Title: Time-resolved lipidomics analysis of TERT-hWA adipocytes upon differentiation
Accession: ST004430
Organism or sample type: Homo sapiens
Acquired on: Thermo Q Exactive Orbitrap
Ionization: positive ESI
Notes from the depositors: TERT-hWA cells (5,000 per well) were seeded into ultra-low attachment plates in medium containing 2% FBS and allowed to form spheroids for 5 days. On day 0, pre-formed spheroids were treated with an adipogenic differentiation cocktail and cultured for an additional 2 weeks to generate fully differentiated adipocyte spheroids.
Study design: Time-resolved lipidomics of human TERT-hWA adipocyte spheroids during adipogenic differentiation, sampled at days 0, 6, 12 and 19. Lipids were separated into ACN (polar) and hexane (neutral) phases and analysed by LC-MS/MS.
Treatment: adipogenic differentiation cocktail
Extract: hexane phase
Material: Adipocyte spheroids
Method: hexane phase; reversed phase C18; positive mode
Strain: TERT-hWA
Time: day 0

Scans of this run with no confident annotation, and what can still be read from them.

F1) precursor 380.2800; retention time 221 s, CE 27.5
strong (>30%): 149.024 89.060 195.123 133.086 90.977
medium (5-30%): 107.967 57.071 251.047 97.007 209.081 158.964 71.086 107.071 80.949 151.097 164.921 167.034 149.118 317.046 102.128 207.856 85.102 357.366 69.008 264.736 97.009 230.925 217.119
Ion C22H38NO4+, likely [M+NH4]+ of C22H34O4; structure open. Class: Benzene and substituted derivatives.
Peak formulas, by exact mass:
- 57.071 = C4H9+
- 71.086 = C5H11+
- 85.102 = C6H13+
- 107.071 = C4H11O3+
- 149.024 = C8H5O3+
- 149.118 = C7H17O3+
- 151.097 = C6H15O4+
- 167.034 = C8H7O4+
- 209.081 = C11H13O4+

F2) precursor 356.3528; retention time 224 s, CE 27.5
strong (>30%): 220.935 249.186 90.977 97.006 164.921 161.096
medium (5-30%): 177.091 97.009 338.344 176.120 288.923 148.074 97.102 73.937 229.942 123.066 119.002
Tentative composition C22H46NO2+. The call may need more than this one scan. Much of the strong signal is not assigned to this ion.

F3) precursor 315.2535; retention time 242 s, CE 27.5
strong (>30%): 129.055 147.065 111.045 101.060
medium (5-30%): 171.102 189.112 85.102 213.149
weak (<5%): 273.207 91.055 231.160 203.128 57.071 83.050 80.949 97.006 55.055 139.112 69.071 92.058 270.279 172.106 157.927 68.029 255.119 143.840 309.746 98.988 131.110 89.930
[M+H]+ of C18H34O4; probably Dibutyl sebacate, CCCCOC(=O)CCCCCCCCC(=O)OCCCC or a near isomer. Class: Fatty Acyls.
Peak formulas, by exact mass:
- 85.102 = C6H13+
- 91.055 = C7H7+
- 101.060 = C5H9O2+
- 111.045 = C6H7O2+
- 129.055 = C6H9O3+
- 147.065 = C6H11O4+
- 171.102 = C9H15O3+
- 189.112 = C9H17O4+
- 203.128 = C10H19O4+
- 213.149 = C12H21O3+
- 231.160 = C12H23O4+ (loss of C6H12)
- 273.207 = C15H29O4+ (loss of C3H6)

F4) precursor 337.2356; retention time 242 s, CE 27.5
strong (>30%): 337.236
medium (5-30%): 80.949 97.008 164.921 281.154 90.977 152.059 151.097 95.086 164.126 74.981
The ion is C18H34NaO4+. This ion alone may not settle the call.

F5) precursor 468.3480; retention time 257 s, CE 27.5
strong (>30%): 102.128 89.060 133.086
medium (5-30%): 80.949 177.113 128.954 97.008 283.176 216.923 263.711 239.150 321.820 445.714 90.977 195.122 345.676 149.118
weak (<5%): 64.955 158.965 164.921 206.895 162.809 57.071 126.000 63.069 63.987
Fragments with one fitting formula: 149.118 C7H17O3+, 133.086 C6H13O3+, 102.128 C6H16N+, 89.060 C4H9O2+. The spectrum may be mixed.

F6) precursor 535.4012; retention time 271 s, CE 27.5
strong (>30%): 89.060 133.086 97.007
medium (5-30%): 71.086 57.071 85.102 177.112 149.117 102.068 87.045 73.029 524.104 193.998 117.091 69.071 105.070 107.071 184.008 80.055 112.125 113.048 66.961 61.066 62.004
Fragments with one fitting formula: 149.117 C7H17O3+, 133.086 C6H13O3+, 117.091 C6H13O2+, 107.071 C4H11O3+, 105.070 C8H9+, 89.060 C4H9O2+, 87.045 C4H7O2+, 85.102 C6H13+.

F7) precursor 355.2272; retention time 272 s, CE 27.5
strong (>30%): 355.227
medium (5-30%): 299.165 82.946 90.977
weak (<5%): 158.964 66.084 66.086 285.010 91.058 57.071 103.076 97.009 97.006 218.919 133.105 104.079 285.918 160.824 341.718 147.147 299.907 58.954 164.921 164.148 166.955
Precursor loses C4H8 to 299.165. Fragments with one fitting formula: 103.076 C5H11O2+.

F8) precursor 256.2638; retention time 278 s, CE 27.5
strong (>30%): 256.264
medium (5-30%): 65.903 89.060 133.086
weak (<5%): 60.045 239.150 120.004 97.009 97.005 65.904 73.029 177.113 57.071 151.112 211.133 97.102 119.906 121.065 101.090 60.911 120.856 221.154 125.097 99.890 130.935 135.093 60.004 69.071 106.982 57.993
Tentative composition C16H34NO+. The call may need more than this one scan.
